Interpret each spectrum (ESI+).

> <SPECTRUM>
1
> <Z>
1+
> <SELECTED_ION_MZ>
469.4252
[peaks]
1) 55.0550 (30) = C4H7+
2) 57.0706 (42) = C4H9+
3) 67.0548 (16) = C5H7+
4) 69.0705 (47) = C5H9+
5) 71.0861 (34) = C5H11+
6) 81.0704 (18) = C6H9+
7) 83.0860 (30) = C6H11+
8) 95.0860 (22) = C7H11+
9) 97.1015 (19) = C7H13+
10) 136.1118 (13)
11) 210.1125 (15)
12) 228.1228 (20)
13) 451.4141 (15) = C29H55O3+ (loss of H2O)
14) 469.4242 (100) = precursor
-> Probably MG 26:1, C29H56O4, as [M+H]+. Confidence 0.85. Elutes at 546 s.

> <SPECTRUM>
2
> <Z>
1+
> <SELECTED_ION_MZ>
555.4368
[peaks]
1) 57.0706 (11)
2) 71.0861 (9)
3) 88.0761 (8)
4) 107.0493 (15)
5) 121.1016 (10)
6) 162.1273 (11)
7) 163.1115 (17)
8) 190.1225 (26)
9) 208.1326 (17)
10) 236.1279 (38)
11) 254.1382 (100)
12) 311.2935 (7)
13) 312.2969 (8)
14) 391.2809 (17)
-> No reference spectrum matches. Formula candidates: C31H59N2O6+ (score 0.38, explains 93%). Low-mass fragments fit 162.1273 C11H16N+, 121.1016 C9H13+, 88.0761 C4H10NO+, 71.0861 C5H11+, 57.0706 C4H9+. Elutes at 546 s.

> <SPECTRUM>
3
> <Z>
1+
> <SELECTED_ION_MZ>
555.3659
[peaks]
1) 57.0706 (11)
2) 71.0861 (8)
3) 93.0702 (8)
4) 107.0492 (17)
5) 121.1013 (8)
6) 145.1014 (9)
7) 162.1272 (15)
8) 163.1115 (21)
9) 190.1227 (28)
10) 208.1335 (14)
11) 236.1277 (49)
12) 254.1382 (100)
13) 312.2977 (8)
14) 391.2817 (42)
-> Ion formula C32H52NaO6+; adduct and structure open. This ion alone may not settle the call. Elutes at 547 s.

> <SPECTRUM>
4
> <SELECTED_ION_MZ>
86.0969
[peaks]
1) 57.0580 (2)
2) 58.0407 (2)
3) 58.0658 (29) = C3H8N+ (loss of C2H4)
4) 68.0500 (3)
5) 69.0340 (5)
6) 69.0704 (15) = C5H9+ (loss of NH3)
7) 71.0733 (2)
8) 86.0968 (100) = precursor
-> Likely formula C5H11N ([M+H]+, ion C5H12N+). Confidence 0.75. Elutes at 547 s.

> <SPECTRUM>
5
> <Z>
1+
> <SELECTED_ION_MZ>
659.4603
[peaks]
1) 57.0706 (19) = C4H9+
2) 139.1228 (14) = C8H15N2+
3) 177.1390 (7) = C11H17N2+
4) 223.1441 (23) = C12H19N2O2+
5) 269.1488 (18)
6) 333.1410 (18)
7) 334.1239 (11)
8) 335.2688 (5)
9) 357.2497 (3)
10) 381.2729 (6) = C19H38N2NaO4+
11) 417.2730 (6)
12) 577.4580 (7)
13) 599.4390 (16) = C34H60N2NaO5+ (loss of C2H4O2)
14) 659.4598 (100) = precursor
-> Best ion formula, uncertain: C36H64N2NaO7+. Confidence 0.59. Elutes at 548 s.

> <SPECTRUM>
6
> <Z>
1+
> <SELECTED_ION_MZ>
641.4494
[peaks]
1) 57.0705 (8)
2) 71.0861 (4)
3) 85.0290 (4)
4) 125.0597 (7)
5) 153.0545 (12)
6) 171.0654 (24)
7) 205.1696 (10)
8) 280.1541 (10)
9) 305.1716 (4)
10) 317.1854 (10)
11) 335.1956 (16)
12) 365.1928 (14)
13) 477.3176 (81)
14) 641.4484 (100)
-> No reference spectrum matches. Formula: undetermined. Low-mass fragments fit 85.0290 C4H5O2+, 71.0861 C5H11+, 57.0705 C4H9+. Elutes at 548 s.

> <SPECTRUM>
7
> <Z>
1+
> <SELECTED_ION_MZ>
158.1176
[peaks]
1) 56.0502 (31) = C3H6N+
2) 57.0706 (16) = C4H9+
3) 69.0705 (22) = C5H9+ (loss of C3H7NO2)
4) 69.9527 (9)
5) 69.9568 (17)
6) 70.0657 (6) = C4H8N+ (loss of C4H8O2)
7) 86.0969 (41) = C5H12N+ (loss of C3H4O2)
8) 87.0557 (5)
9) 89.0390 (20)
10) 102.0553 (18) = C4H8NO2+ (loss of C4H8)
11) 102.0916 (32) = C5H12NO+ (loss of C3H4O)
12) 112.1122 (100) = C7H14N+ (loss of CH2O2)
13) 117.0335 (13)
14) 158.1168 (26) = precursor
-> Likely formula C8H15NO2 ([M+H]+, ion C8H16NO2+). Confidence 0.84. Elutes at 548 s.
Candidates for C8H15NO2 [M+H]+, with the chance of each: 2-(ethenylamino)-4-methylpentanoic acid, C=CNC(CC(C)C)C(=O)O (12%); 2-methyl-4-(2-methylpropyl)-1,3-oxazolidin-5-one, CC(C)CC1NC(C)OC1=O (4%); none of these (84%)

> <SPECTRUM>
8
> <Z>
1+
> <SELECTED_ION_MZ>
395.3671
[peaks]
1) 57.0706 (22) = C4H9+
2) 69.0705 (27) = C5H9+
3) 71.0860 (18) = C5H11+
4) 81.0704 (52) = C6H9+
5) 95.0860 (27) = C7H11+
6) 105.0701 (26) = C8H9+
7) 107.0858 (18) = C8H11+
8) 109.1014 (19) = C8H13+
9) 131.0855 (19) = C10H11+
10) 133.1012 (26) = C10H13+
11) 145.1011 (40) = C11H13+
12) 147.1167 (19) = C11H15+
13) 159.1165 (36) = C12H15+
14) 395.3665 (100) = precursor
-> Likely formula C29H50O2 ([M+H-2H2O]+, ion C29H47+). Class: Steroids and steroid derivatives. Confidence 0.86. Elutes at 549 s.

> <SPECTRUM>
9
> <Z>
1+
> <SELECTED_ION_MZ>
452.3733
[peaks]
1) 57.0706 (38) = C4H9+
2) 71.0861 (45) = C5H11+
3) 95.0861 (29) = C7H11+
4) 109.1014 (23) = C8H13+
5) 134.0963 (21) = C9H12N+
6) 136.1119 (99) = C9H14N+
7) 137.0959 (25) = C9H13O+
8) 150.0912 (28) = C9H12NO+
9) 155.1064 (18) = C9H15O2+
10) 164.1068 (22) = C10H14NO+
11) 168.1011 (26)
12) 182.1178 (43) = C10H16NO2+
13) 210.1122 (96) = C11H16NO3+
14) 228.1226 (100) = C11H18NO4+
-> Best ion formula, uncertain: C27H50NO4+. Class: Fatty Acyls. Confidence 0.76. Elutes at 550 s.

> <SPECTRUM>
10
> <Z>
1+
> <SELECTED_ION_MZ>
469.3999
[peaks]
1) 55.0549 (41) = C4H7+
2) 57.0705 (68) = C4H9+
3) 69.0704 (58) = C5H9+
4) 71.0861 (72) = C5H11+
5) 81.0703 (21) = C6H9+
6) 83.0860 (33) = C6H11+
7) 95.0857 (37) = C7H11+
8) 109.1014 (27) = C8H13+
9) 136.1122 (79) = C9H14N+
10) 150.0913 (22) = C9H12NO+
11) 168.1018 (25) = C9H14NO2+
12) 182.1172 (28) = C10H16NO2+
13) 210.1124 (92) = C11H16NO3+
14) 228.1226 (100) = C11H18NO4+
-> Best ion formula, uncertain: C27H53N2O4+. Confidence 0.56. Elutes at 551 s.

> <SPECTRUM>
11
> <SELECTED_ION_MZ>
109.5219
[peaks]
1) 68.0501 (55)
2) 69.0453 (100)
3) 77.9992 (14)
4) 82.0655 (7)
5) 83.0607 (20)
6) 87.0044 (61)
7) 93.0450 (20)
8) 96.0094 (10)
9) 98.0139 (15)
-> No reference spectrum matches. Formula: undetermined. Elutes at 552 s.

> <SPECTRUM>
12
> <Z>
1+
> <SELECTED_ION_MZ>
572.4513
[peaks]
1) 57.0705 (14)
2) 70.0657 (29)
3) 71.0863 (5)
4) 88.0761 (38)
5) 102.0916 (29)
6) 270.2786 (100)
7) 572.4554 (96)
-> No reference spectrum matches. Formula candidates: C32H62NO7+ (score 0.82, explains 83%). Assuming C32H62NO7+: peaks explained: 270.2786 C17H36NO+, 102.0916 C5H12NO+, 88.0761 C4H10NO+, 71.0863 C5H11+, 70.0657 C4H8N+, 57.0705 C4H9+. Elutes at 552 s.

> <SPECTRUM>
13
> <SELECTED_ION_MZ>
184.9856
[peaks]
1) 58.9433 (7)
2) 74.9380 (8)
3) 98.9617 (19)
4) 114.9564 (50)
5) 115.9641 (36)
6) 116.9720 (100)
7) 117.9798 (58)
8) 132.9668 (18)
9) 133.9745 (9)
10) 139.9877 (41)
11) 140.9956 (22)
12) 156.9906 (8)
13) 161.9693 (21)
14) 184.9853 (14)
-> Likely inorganic or metal-containing ion. Confidence 0.80. Elutes at 554 s.

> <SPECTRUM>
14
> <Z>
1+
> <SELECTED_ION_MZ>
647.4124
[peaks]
1) 57.0705 (10) = C4H9+
2) 71.0861 (11) = C5H11+
3) 93.0702 (4) = C7H9+
4) 107.0855 (3) = C8H11+
5) 165.0903 (2)
6) 175.1111 (8) = C12H15O+
7) 189.1268 (3) = C13H17O+
8) 207.1377 (4) = C13H19O2+
9) 217.1215 (8)
10) 235.1324 (26) = C14H19O3+
11) 245.1155 (2) = C13H18NaO3+
12) 263.1267 (15)
13) 281.1377 (9)
14) 647.4108 (100) = precursor
-> Best ion formula, uncertain: C35H60NaO9+. A better scan would help confirm this. Confidence 0.74. Elutes at 554 s.

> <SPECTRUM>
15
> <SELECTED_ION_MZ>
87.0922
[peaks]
1) 59.0611 (8) = C2H7N2+ (loss of C2H4)
2) 70.0657 (46) = C4H8N+ (loss of NH3)
3) 87.0921 (100) = precursor
-> Tentatively Piperazine, C1CNCCN1 (C4H10N2, [M+H]+). Confidence 0.70. Elutes at 556 s.
Candidates for C4H10N2 [M+H]+, with the chance of each: Piperazine, C1CNCCN1 (70%); pyrrolidin-3-amine, NC1CCNC1 (4%); none of these (26%)

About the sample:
Instrument: Q Exactive Plus
Study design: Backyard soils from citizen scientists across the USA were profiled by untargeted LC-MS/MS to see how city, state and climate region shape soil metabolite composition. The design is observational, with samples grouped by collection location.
Material: backyard soil
Method: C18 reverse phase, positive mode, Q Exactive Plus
Setting: city: Norman
State: OK
Extract: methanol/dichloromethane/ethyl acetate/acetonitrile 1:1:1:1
Project: Universtiy of Oklahoma USA soils 2019
Keywords: soil, citizen science
Accession: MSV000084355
